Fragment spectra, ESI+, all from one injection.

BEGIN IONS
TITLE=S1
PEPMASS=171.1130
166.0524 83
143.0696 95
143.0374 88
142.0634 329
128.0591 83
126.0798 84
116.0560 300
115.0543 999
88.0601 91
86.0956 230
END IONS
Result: Best ion formula, uncertain: C8H15N2O2+. Much of the strong signal is not assigned to this ion. tR 124 s.

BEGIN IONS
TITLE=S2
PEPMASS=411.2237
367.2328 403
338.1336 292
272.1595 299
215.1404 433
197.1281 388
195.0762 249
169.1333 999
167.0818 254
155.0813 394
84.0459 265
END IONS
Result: Best ion formula, uncertain: C19H31N4O6+. A better scan would help confirm this. (p = 0.77). tR 176 s.

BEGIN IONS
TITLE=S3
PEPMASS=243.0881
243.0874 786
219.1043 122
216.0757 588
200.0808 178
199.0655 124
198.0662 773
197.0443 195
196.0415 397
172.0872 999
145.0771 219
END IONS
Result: Peaks explained: 216.0757 C11H10N3O2+, 198.0662 C11H8N3O+, 172.0872 C10H10N3+. Tentatively lumichrome, Cc1cc2nc3[nH]c(=O)[nH]c(=O)c3nc2cc1C (C12H10N4O2, [M+H]+). Class: Pteridines and derivatives. (p = 0.56). tR 179 s.
Candidates for C12H10N4O2 [M+H]+, with the chance of each: lumichrome, Cc1cc2nc3[nH]c(=O)[nH]c(=O)c3nc2cc1C, p=56% | not listed, p=44%

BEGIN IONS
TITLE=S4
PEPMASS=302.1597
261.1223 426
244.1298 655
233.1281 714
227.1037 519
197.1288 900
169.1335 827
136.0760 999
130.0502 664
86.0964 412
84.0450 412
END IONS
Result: Fragments with one fitting formula: 136.0760 C8H10NO+, 130.0502 C5H8NO3+, 86.0964 C5H12N+, 84.0450 C4H6NO+. Possible markers: 136.0760 (tyrosine immonium), 86.0964 (leucine or isoleucine immonium), 84.0450 (glutamate or glutamine fragment). tR 142 s.

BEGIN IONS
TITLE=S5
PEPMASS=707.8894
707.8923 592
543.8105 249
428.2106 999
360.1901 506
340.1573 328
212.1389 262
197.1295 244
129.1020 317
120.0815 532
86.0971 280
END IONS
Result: Fragments with one fitting formula: 120.0815 C8H10N+, 86.0971 C5H12N+. Possible markers: 120.0815 (phenylalanine immonium), 86.0971 (leucine or isoleucine immonium). tR 195 s.

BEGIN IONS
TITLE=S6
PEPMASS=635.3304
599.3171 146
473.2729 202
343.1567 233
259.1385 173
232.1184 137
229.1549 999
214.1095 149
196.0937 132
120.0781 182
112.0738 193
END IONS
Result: Unknown. tR 191 s.

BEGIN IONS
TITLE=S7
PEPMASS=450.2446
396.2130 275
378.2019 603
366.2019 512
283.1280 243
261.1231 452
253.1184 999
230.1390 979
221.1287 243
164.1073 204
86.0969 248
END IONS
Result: Reads as magnesium adduct ion (MgC18H39N4O5Cl+). (p = 0.74). tR 143 s.

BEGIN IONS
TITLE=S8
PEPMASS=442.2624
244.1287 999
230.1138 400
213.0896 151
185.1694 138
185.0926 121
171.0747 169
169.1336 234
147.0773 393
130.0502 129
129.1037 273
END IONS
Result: Fragments with one fitting formula: 130.0502 C5H8NO3+. tR 130 s.

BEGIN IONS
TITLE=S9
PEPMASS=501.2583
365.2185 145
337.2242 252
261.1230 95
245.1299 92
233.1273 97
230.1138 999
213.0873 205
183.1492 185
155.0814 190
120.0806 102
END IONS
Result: Fragments with one fitting formula: 120.0806 C8H10N+. tR 166 s.

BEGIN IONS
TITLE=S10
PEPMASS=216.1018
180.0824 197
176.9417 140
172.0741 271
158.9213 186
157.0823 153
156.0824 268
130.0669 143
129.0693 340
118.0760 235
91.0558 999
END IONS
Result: Composition C13H14NO2+; not identified further. A better scan would help confirm this. Much of the strong signal is not assigned to this ion. tR 196 s.

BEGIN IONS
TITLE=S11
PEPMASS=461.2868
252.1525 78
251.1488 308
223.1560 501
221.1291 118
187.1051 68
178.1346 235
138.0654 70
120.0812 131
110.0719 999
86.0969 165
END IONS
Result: Fragments with one fitting formula: 120.0812 C8H10N+, 86.0969 C5H12N+. Possible markers: 86.0969 (leucine or isoleucine immonium). tR 150 s.

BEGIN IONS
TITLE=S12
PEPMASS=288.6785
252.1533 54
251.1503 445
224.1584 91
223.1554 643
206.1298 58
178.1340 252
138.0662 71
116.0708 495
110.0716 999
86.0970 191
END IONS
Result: Fragments with one fitting formula: 86.0970 C5H12N+. Possible markers: 86.0970 (leucine or isoleucine immonium). tR 150 s.

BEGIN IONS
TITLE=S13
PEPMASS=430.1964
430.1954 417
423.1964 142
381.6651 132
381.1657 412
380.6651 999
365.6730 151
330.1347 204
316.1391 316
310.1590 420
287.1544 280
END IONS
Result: No annotation. tR 176 s.

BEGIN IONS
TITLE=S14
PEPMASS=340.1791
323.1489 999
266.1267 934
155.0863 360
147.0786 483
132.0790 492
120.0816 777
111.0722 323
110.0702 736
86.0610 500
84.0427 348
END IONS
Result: Fragments with one fitting formula: 155.0863 C12H11+, 120.0816 C8H10N+, 86.0610 C4H8NO+. Possible markers: 120.0816 (phenylalanine immonium). tR 131 s.

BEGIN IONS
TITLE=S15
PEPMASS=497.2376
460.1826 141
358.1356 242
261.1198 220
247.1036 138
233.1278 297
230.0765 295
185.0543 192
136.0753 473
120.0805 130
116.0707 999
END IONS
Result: Fragments with one fitting formula: 120.0805 C8H10N+, 116.0707 C5H10NO2+. tR 173 s.

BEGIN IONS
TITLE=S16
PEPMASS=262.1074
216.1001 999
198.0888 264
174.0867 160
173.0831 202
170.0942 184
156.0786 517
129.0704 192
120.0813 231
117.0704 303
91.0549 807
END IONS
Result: Ion C14H16NO4+, likely [M+H]+ of C14H15NO4; structure open. (p = 0.85). tR 195 s.

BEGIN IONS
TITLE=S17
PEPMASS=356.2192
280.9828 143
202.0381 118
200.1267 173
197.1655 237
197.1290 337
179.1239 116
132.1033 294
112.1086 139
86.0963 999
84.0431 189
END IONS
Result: Assigned ions: 197.1655 C11H21N2O+, 197.1290 C10H17N2O2+, 86.0963 C5H12N+. Best ion formula, uncertain: C17H30N3O5+. (p = 0.53). tR 181 s.

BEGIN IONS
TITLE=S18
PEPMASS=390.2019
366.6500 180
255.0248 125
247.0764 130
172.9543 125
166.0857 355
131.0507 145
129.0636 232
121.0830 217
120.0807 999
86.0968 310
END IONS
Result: Fragments: 166.0857 C9H12NO2+, 120.0807 C8H10N+. Best ion formula, uncertain: C20H28N3O5+. (p = 0.80). tR 185 s.

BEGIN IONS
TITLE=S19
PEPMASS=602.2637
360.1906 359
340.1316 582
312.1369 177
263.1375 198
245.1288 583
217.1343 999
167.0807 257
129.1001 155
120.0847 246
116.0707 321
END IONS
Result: Ion C29H40N5O7S+, likely [M+H]+ of C29H39N5O7S; structure open. A better scan would help confirm this. (p = 0.89). tR 191 s.
Candidates for C29H39N5O7S [M+H]+, with the chance of each: CSCCC(NC(=O)C1CCC(=O)N1)C(=O)N1CCCC1C(=O)NC(Cc1ccccc1)C(=O)N1CCCC1C(=O)O (in silico), p=18% | not listed, p=82%

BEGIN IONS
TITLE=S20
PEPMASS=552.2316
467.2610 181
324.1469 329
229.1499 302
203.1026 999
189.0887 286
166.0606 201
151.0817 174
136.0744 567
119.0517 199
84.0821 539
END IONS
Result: Ion C24H34N5O10+, likely [M+H]+ of C24H33N5O10; structure open. A better scan would help confirm this. (p = 0.85). tR 131 s.
Candidates for C24H33N5O10 [M+H]+, with the chance of each: CC(NC(=O)C(N)CC(=O)O)C(=O)NC(Cc1ccc(O)cc1)C(=O)N1CCCC1C(=O)NC(CO)C(=O)O, p=44% | not listed, p=56%

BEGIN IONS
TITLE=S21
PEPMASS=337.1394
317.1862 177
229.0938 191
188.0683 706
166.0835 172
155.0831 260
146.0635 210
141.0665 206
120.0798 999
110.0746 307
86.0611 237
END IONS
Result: Best ion formula, uncertain: C16H21N2O6+. A better scan would help confirm this. tR 131 s.

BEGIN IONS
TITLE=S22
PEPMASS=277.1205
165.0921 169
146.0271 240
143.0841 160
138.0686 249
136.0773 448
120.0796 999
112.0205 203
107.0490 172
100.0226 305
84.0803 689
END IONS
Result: Fragments with one fitting formula: 165.0921 C10H13O2+, 84.0803 C5H10N+. Possible markers: 84.0803 (lysine or pipecolate immonium). tR 125 s.

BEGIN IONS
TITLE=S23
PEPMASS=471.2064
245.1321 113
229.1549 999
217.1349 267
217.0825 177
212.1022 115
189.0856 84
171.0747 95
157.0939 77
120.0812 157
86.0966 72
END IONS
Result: Fragments with one fitting formula: 120.0812 C8H10N+, 86.0966 C5H12N+. Possible markers: 120.0812 (phenylalanine immonium). tR 172 s.

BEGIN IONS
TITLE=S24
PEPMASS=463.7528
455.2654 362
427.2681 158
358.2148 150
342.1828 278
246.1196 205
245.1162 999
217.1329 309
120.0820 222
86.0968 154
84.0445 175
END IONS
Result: Fragments with one fitting formula: 86.0968 C5H12N+, 84.0445 C4H6NO+. Possible markers: 86.0968 (leucine or isoleucine immonium), 84.0445 (glutamate or glutamine fragment). tR 166 s.

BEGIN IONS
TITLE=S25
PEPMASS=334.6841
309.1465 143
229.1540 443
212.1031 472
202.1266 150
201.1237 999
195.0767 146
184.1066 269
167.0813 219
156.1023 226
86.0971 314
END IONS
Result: Fragments with one fitting formula: 86.0971 C5H12N+. Possible markers: 86.0971 (leucine or isoleucine immonium). tR 157 s.

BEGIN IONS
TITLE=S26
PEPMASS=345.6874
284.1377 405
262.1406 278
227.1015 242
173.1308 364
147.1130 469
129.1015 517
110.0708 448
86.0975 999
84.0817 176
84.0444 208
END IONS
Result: Fragments with one fitting formula: 110.0708 C5H8N3+, 86.0975 C5H12N+, 84.0817 C5H10N+, 84.0444 C4H6NO+. Possible markers: 110.0708 (histidine immonium), 86.0975 (leucine or isoleucine immonium), 84.0817 (lysine or pipecolate immonium). tR 133 s.

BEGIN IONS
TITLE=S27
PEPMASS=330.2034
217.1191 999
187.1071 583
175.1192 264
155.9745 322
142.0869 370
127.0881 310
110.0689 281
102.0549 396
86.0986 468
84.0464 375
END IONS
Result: Best ion formula, uncertain: C15H28N3O5+. A better scan would help confirm this. Much of the strong signal is not assigned to this ion. tR 131 s.

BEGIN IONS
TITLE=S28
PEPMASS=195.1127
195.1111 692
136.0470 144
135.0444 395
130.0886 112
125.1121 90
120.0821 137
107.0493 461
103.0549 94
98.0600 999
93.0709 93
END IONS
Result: Possibly a dimer of the ion at 98.0600. Formula candidates: C10H15N2O2+ (44% of fragment height). Fragments with one fitting formula: 103.0549 C8H7+, 93.0709 C7H9+. tR 128 s.

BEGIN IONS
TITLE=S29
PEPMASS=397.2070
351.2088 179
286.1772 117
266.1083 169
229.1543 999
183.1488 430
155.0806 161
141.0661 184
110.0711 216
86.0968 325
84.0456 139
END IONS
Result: Fragments: 229.1543 C11H21N2O3+, 183.1488 C10H19N2O+, 110.0711 C5H8N3+, 86.0968 C5H12N+. Best ion formula, uncertain: C18H29N4O6+. (p = 0.53). tR 153 s.

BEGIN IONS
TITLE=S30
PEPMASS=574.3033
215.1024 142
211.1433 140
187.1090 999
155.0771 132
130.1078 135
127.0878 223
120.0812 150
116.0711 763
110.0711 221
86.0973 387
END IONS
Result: Fragments with one fitting formula: 120.0812 C8H10N+, 116.0711 C5H10NO2+, 110.0711 C5H8N3+, 86.0973 C5H12N+. Possible markers: 110.0711 (histidine immonium), 86.0973 (leucine or isoleucine immonium). tR 180 s.

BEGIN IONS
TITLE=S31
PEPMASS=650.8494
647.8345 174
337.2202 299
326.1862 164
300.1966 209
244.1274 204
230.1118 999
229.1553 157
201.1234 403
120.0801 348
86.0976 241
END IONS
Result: Fragments with one fitting formula: 120.0801 C8H10N+. Possible markers: 120.0801 (phenylalanine immonium). tR 187 s.

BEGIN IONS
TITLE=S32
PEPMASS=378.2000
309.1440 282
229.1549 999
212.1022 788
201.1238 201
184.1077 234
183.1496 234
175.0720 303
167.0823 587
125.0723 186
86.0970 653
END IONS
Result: Reads as magnesium adduct ion (MgC18H30N2O5+). (p = 0.60). tR 154 s.

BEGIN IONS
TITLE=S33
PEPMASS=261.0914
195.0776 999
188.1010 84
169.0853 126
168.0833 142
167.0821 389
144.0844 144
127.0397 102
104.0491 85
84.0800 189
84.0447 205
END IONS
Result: Best ion formula, uncertain: C10H17N2O4S+. A better scan would help confirm this. (p = 0.77). tR 128 s.
Candidates for C10H16N2O4S [M+H]+, with the chance of each: PyroGlu-Met, CSCCC(NC(=O)C1CCC(=O)N1)C(=O)O, p=11% | not listed, p=89%

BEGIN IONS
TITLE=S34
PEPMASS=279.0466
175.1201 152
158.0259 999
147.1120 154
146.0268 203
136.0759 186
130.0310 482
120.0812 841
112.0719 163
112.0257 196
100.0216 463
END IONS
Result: Not annotated. tR 130 s.

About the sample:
Organism: Gardnerella vaginalis
MS platform: maXis
Time: 72 h anaerobic incubation
Material: bacterial culture
Method: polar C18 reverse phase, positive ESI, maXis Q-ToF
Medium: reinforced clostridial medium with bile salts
Strain: Gardnerella vaginalis UPII 315_A
Extract: methanol
Study: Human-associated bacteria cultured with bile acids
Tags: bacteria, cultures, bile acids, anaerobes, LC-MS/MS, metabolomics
